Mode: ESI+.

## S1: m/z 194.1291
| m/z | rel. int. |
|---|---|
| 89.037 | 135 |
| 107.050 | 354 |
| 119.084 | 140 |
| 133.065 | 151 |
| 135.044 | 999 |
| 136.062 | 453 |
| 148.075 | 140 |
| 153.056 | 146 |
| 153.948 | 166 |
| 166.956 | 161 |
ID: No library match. Ranked ion formulas (unconfirmed): C10H16N3O+, score 0.09. It comes off at 242 s.

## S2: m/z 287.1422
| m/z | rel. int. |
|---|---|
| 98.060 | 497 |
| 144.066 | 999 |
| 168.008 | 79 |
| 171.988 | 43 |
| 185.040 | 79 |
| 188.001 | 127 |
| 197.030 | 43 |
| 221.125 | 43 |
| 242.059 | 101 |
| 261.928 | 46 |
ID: Likely formula C16H18N2O3 ([M+H]+, ion C16H19N2O3+). Estimated probability 0.72. It comes off at 250 s.
Assigned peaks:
- 144.066 C6H10NO3+
- 98.060 C5H8NO+
Candidates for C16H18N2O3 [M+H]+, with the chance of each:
- CNC(CCC(=O)Nc1ccc2ccccc2c1)C(=O)O (in silico): 11%
- something else: 89%

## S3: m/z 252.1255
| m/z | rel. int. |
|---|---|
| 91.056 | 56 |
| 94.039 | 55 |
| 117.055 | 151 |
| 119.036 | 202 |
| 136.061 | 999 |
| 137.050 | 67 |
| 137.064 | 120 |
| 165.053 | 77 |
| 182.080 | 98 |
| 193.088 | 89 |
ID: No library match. Ranked ion formulas (unconfirmed): C13H18NO4+, score 0.73. If right, neutral C13H17NO4, [M+H]+. If C13H18NO4+: fragment formulas: 193.088 C11H13O3+, 182.080 C9H12NO3+, 165.053 C9H9O3+, 136.061 C4H10NO4+, 117.055 C5H9O3+, 91.056 C7H7+. It comes off at 274 s.
